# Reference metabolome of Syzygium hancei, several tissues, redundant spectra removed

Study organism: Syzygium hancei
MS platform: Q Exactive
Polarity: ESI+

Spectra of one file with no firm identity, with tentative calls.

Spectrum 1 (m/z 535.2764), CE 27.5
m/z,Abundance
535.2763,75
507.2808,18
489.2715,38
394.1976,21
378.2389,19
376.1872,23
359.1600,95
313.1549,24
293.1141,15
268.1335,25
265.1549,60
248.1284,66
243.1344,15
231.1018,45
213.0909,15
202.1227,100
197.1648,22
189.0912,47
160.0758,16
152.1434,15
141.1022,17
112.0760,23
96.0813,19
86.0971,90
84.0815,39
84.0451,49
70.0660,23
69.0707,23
Precursor loses CH2O2 to 489.2715. Fragments with one fitting formula: 152.1434 C10H18N+, 141.1022 C7H13N2O+, 112.0760 C6H10NO+, 96.0813 C6H10N+. Formula: undetermined. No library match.

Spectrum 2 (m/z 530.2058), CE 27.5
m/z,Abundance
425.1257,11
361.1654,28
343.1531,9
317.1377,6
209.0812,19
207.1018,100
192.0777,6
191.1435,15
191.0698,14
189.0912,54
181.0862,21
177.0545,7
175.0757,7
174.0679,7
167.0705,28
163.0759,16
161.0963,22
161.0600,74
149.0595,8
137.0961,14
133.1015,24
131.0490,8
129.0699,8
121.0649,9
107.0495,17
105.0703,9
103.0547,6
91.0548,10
Fragments with one fitting formula: 167.0705 C9H11O3+, 137.0961 C9H13O+, 133.1015 C10H13+, 131.0490 C9H7O+, 129.0699 C10H9+, 121.0649 C8H9O+, 107.0495 C7H7O+, 105.0703 C8H9+, 103.0547 C8H7+, 91.0548 C7H7+. Formula: undetermined. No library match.

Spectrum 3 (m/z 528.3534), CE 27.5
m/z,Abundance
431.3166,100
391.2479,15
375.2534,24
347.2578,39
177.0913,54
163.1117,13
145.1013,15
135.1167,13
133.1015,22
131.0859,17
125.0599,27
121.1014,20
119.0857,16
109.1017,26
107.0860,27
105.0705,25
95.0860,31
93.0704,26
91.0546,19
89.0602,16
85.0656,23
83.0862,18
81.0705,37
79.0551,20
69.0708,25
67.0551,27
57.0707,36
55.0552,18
Tentative formulas, best first: C28H50NO8+ (score 0.64, explains 63%). If C28H50NO8+: main product ions: 431.3166 C27H43O4+, 347.2578 C22H35O3+, 177.0913 C11H13O2+, 163.1117 C11H15O+, 145.1013 C11H13+, 135.1167 C10H15+, 133.1015 C10H13+, 131.0859 C10H11+, 125.0599 C7H9O2+, 121.1014 C9H13+, 119.0857 C9H11+, 109.1017 C8H13+, 107.0860 C8H11+, 105.0705 C8H9+, 95.0860 C7H11+, 93.0704 C7H9+, 91.0546 C7H7+, 85.0656 C5H9O+, 83.0862 C6H11+, 81.0705 C6H9+, 79.0551 C6H7+, 69.0708 C5H9+, 67.0551 C5H7+, 57.0707 C4H9+, 55.0552 C4H7+. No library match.

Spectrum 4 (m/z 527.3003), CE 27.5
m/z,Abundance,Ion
387.2527,34,C24H35O4+ (C7H8O3 lost)
359.2582,26,C23H35O3+ (C8H8O4 lost)
343.2630,51,C23H35O2+ (C8H8O5 lost)
287.2374,35,C20H31O+
257.1899,33,C18H25O+
167.0340,93,C8H7O4+
159.1169,32,C12H15+
153.0546,36,C8H9O3+
147.1171,24,C11H15+
145.1010,37,C11H13+
141.0547,64,C7H9O3+
133.1011,41,C10H13+
131.0858,40,C10H11+
125.0963,100,C8H13O+
121.1015,33,C9H13+
119.0859,52,C9H11+
109.1016,29,C8H13+
107.0860,63,C8H11+
105.0703,76,C8H9+
95.0861,54,C7H11+
93.0704,71,C7H9+
91.0548,61,C7H7+
81.0706,77,C6H9+
79.0550,47,C6H7+
69.0706,26,C5H9+
67.0550,67,C5H7+
57.0343,34,C3H5O+
55.0551,25,C4H7+
Tentative composition C31H43O7+. (p = 0.65)

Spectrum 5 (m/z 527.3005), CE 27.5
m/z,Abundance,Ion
387.2530,32,C24H35O4+ (C7H8O3 lost)
359.2573,35,
343.2636,79,C23H35O2+ (C8H8O5 lost)
275.2000,35,
167.0341,81,C8H7O4+
159.1171,34,C12H15+
153.0547,31,C8H9O3+
147.1166,34,C11H15+
145.1013,54,C11H13+
141.0544,23,C7H9O3+
133.1013,50,C10H13+
131.0857,49,C10H11+
123.0808,45,C8H11O+
121.1016,31,C9H13+
119.0858,69,C9H11+
117.0703,28,C9H9+
109.1016,28,C8H13+
107.0859,41,C8H11+
105.0704,100,C8H9+
95.0861,49,C7H11+
93.0706,71,C7H9+
91.0548,83,C7H7+
89.0604,23,
81.0706,85,C6H9+
79.0550,55,C6H7+
67.0551,64,C5H7+
57.0344,24,C3H5O+
55.0551,30,C4H7+
Tentative composition C31H43O7+. (p = 0.65)

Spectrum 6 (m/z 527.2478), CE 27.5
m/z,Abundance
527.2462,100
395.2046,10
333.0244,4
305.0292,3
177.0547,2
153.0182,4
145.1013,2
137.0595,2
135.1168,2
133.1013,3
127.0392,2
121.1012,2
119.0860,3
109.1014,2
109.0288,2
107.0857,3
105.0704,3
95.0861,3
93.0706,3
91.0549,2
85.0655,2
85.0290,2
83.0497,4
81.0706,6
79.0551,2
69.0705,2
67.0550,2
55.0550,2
Fragments with one fitting formula: 153.0182 C7H5O4+, 145.1013 C11H13+, 135.1168 C10H15+, 133.1013 C10H13+, 127.0392 C6H7O3+, 121.1012 C9H13+, 119.0860 C9H11+, 109.1014 C8H13+, 109.0288 C6H5O2+, 107.0857 C8H11+, 105.0704 C8H9+, 95.0861 C7H11+, 91.0549 C7H7+, 85.0290 C4H5O2+, 83.0497 C5H7O+. Formula: undetermined. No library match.

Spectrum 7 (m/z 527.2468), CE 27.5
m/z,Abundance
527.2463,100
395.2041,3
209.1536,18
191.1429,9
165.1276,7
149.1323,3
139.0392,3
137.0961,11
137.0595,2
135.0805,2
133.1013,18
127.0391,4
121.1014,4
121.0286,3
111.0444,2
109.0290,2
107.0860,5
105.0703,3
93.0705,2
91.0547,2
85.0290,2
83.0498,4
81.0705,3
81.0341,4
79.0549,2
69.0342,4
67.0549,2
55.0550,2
Precursor loses C5H8O4 to 395.2041. Fragments with one fitting formula: 165.1276 C11H17O+, 149.1323 C11H17+, 139.0392 C7H7O3+, 137.0961 C9H13O+, 135.0805 C9H11O+, 133.1013 C10H13+, 127.0391 C6H7O3+, 121.1014 C9H13+, 111.0444 C6H7O2+, 109.0290 C6H5O2+, 107.0860 C8H11+, 105.0703 C8H9+, 93.0705 C7H9+, 91.0547 C7H7+, 85.0290 C4H5O2+, 81.0705 C6H9+, 81.0341 C5H5O+. Tentative formulas, best first: C24H40NaO11+ (score 0.39, explains 84%). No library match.

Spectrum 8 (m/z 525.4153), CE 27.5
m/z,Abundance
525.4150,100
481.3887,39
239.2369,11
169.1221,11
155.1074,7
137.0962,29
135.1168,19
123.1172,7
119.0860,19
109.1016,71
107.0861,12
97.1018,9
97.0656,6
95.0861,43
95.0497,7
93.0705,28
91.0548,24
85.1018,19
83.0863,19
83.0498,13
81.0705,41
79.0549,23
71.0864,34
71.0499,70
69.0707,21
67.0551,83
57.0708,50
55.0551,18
Fragments with one fitting formula: 155.1074 C9H15O2+, 137.0962 C9H13O+, 135.1168 C10H15+, 123.1172 C9H15+, 119.0860 C9H11+, 109.1016 C8H13+, 107.0861 C8H11+, 97.1018 C7H13+, 95.0861 C7H11+, 95.0497 C6H7O+, 93.0705 C7H9+, 91.0548 C7H7+. Formula: undetermined. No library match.

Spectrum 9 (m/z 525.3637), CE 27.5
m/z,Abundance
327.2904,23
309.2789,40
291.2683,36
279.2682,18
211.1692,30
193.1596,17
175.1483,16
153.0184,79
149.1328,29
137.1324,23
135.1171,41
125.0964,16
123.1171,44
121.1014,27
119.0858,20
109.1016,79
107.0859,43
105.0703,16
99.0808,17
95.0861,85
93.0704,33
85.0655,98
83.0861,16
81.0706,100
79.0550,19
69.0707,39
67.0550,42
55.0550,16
Fragments with one fitting formula: 149.1328 C11H17+, 137.1324 C10H17+, 135.1171 C10H15+, 125.0964 C8H13O+, 123.1171 C9H15+, 121.1014 C9H13+, 119.0858 C9H11+, 109.1016 C8H13+, 107.0859 C8H11+, 105.0703 C8H9+, 99.0808 C6H11O+, 95.0861 C7H11+, 93.0704 C7H9+, 83.0861 C6H11+. Formula: undetermined. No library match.

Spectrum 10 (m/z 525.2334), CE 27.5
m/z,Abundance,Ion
315.0709,9,C13H15O9+
297.0608,7,C13H13O8+
211.1693,41,C13H23O2+
193.1588,26,C13H21O+
175.1483,20,C13H19+
171.0288,14,C7H7O5+
153.0183,100,C7H5O4+
151.1479,5,C11H19+
143.0339,7,C6H7O4+
137.0961,8,C9H13O+
135.1170,42,C10H15+
133.1012,10,C10H13+
127.0394,8,C6H7O3+
123.1171,5,C9H15+
123.0808,5,C8H11O+
121.1016,5,C9H13+
119.0858,16,C9H11+
109.1016,51,C8H13+
107.0860,11,C8H11+
97.0291,6,C5H5O2+
95.0861,16,C7H11+
93.0704,5,C7H9+
83.0497,6,C5H7O+
81.0705,10,C6H9+
81.0342,6,C5H5O+
69.0706,6,C5H9+
69.0342,5,C4H5O+
67.0551,7,C5H7+
Likely formula C26H36O11 ([M+H]+, ion C26H37O11+). Likely class: Fatty Acyls. (p = 0.83).
Chance of each structure for C26H36O11 [M+H]+: CC1=CC(=O)CC(C)(C)C1CCC(C)OC1OC(COC(=O)c2cc(O)c(O)c(O)c2)C(O)C(O)C1O: 30%; none of these: 70%

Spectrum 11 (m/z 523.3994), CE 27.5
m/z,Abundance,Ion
523.3995,100,precursor
211.1330,46,C12H19O3+
193.1225,43,C12H17O2+
175.1119,9,C12H15O+
157.1015,10,C12H13+
147.1168,9,C11H15+
131.0858,7,C10H11+
119.0859,11,C9H11+
111.0808,7,C7H11O+
109.1016,13,C8H13+
105.0704,15,C8H9+
97.1019,7,C7H13+
95.0861,32,C7H11+
95.0498,16,C6H7O+
93.0706,9,C7H9+
91.0549,17,C7H7+
85.1019,16,C6H13+
85.0291,19,C4H5O2+
83.0862,23,C6H11+
83.0499,7,C5H7O+
81.0706,29,C6H9+
81.0342,39,C5H5O+
79.0550,15,C6H7+
71.0863,27,C5H11+
69.0707,10,C5H9+
67.0551,26,C5H7+
57.0708,41,C4H9+
55.0551,15,C4H7+
Tentative composition C31H55O6+. (p = 0.81)

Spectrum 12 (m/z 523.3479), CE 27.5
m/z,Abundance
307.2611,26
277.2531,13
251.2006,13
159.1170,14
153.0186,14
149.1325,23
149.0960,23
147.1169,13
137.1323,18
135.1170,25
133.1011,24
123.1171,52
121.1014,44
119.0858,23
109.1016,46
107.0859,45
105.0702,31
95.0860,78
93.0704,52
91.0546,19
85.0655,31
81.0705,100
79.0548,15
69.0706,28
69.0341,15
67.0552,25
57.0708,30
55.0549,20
Fragments with one fitting formula: 159.1170 C12H15+, 149.1325 C11H17+, 149.0960 C10H13O+, 147.1169 C11H15+, 137.1323 C10H17+, 135.1170 C10H15+, 133.1011 C10H13+, 123.1171 C9H15+, 121.1014 C9H13+, 119.0858 C9H11+, 109.1016 C8H13+, 107.0859 C8H11+, 105.0702 C8H9+, 95.0860 C7H11+, 93.0704 C7H9+, 91.0546 C7H7+, 79.0548 C6H7+. Formula: undetermined. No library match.

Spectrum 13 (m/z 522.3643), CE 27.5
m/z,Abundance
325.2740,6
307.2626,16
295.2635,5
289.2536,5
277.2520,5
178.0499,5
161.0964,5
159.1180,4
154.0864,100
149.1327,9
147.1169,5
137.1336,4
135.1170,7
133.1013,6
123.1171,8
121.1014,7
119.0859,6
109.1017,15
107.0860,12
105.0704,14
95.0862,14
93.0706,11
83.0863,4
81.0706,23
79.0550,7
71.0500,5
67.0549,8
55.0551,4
Fragments with one fitting formula: 154.0864 C8H12NO2+, 149.1327 C11H17+, 147.1169 C11H15+, 135.1170 C10H15+, 133.1013 C10H13+, 123.1171 C9H15+, 121.1014 C9H13+, 119.0859 C9H11+, 109.1017 C8H13+, 107.0860 C8H11+, 105.0704 C8H9+, 95.0862 C7H11+. Tentative formulas, best first: C26H52NO9+ (score 0.34, explains 74%). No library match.

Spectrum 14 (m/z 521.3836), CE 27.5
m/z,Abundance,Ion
521.3843,100,precursor
227.1279,90,C12H19O4+
181.1227,11,C11H17O2+
163.1119,47,C11H15O+
145.1013,23,C11H13+
135.1170,36,C10H15+
121.1015,12,C9H13+
119.0859,11,C9H11+
117.0703,9,C9H9+
109.1016,14,C8H13+
107.0860,23,C8H11+
107.0495,11,C7H7O+
105.0703,11,C8H9+
97.1017,9,C7H13+
95.0861,52,C7H11+
95.0499,11,C6H7O+
93.0705,39,C7H9+
91.0549,16,C7H7+
85.1019,13,C6H13+
83.0862,22,C6H11+
81.0706,39,C6H9+
81.0342,7,C5H5O+
79.0549,29,C6H7+
71.0864,28,C5H11+
69.0707,15,C5H9+
67.0551,31,C5H7+
57.0708,41,C4H9+
55.0551,22,C4H7+
Tentative composition C31H53O6+. (p = 0.81)

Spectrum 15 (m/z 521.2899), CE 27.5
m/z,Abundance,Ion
371.2214,54,C23H31O4+ (C9H10O2 lost)
211.1331,52,C12H19O3+
193.1225,52,C12H17O2+
167.0341,69,C8H7O4+
153.0547,28,C8H9O3+
147.1169,34,C11H15+
135.1168,29,C10H15+
133.1013,46,C10H13+
121.1014,33,C9H13+
119.0859,48,C9H11+
107.0859,41,C8H11+
105.0704,63,C8H9+
97.1017,52,C7H13+
95.0861,67,C7H11+
95.0498,38,C6H7O+
93.0705,75,C7H9+
91.0549,90,C7H7+
85.0292,29,C4H5O2+
83.0863,92,C6H11+
83.0498,27,C5H7O+
81.0706,92,C6H9+
81.0342,57,C5H5O+
79.0549,82,C6H7+
71.0863,29,C5H11+
69.0707,96,C5H9+
67.0551,98,C5H7+
57.0708,50,C4H9+
55.0551,100,C4H7+
Tentative composition C32H41O6+. (p = 0.58)

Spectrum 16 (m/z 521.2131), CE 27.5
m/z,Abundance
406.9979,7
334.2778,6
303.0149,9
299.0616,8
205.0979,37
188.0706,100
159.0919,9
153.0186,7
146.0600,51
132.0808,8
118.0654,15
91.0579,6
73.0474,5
Tentative formulas, best first: C25H33N2O10+ (score 0.71, explains 76%). If C25H33N2O10+: peaks explained: 205.0979 C11H13N2O2+, 188.0706 C11H10NO2+, 159.0919 C10H11N2+, 153.0186 C7H5O4+, 146.0600 C9H8NO+, 132.0808 C9H10N+, 118.0654 C8H8N+. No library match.

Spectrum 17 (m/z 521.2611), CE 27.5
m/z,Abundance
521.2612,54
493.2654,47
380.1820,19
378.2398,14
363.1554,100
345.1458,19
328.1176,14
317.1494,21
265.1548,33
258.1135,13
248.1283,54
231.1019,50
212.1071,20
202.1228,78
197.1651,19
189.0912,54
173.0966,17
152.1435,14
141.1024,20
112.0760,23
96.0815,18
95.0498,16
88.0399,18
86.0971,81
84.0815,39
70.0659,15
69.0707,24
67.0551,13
Fragments with one fitting formula: 152.1435 C10H18N+, 141.1024 C7H13N2O+, 112.0760 C6H10NO+, 88.0399 C3H6NO2+. Formula: undetermined. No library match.

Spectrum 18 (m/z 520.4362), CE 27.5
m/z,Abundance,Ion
429.3362,12,
227.1279,4,C12H19O4+
207.1388,3,
167.0703,16,C9H11O3+
163.1116,4,
147.1168,2,
145.1013,3,
135.1168,2,
119.0858,3,
109.1016,5,C8H13+
107.0860,3,
105.0701,4,C8H9+
97.1017,5,C7H13+
95.0861,10,C7H11+
95.0498,3,
94.0740,2,
93.0706,8,C7H9+
91.0548,6,C7H7+
85.1018,3,
83.0862,7,C6H11+
81.0706,12,C6H9+
79.0549,9,C6H7+
74.0972,100,C4H12N+
71.0864,5,C5H11+
69.0707,9,C5H9+
67.0551,9,C5H7+
57.0708,8,C4H9+
55.0552,7,C4H7+
Tentative composition C32H58NO4+. This spectrum alone may not be enough to confirm it. (p = 0.59)

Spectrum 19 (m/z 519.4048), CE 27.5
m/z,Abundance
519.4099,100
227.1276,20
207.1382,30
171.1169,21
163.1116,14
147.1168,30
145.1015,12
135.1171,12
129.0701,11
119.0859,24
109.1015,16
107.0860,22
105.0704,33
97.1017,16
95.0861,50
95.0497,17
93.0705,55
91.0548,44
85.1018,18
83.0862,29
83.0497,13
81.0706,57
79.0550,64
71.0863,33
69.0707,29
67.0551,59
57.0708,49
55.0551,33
Fragments with one fitting formula: 171.1169 C13H15+, 163.1116 C11H15O+, 147.1168 C11H15+, 145.1015 C11H13+, 135.1171 C10H15+, 129.0701 C10H9+, 119.0859 C9H11+, 109.1015 C8H13+, 107.0860 C8H11+, 105.0704 C8H9+, 97.1017 C7H13+, 95.0861 C7H11+, 95.0497 C6H7O+, 93.0705 C7H9+, 91.0548 C7H7+, 83.0497 C5H7O+. Formula: undetermined. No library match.
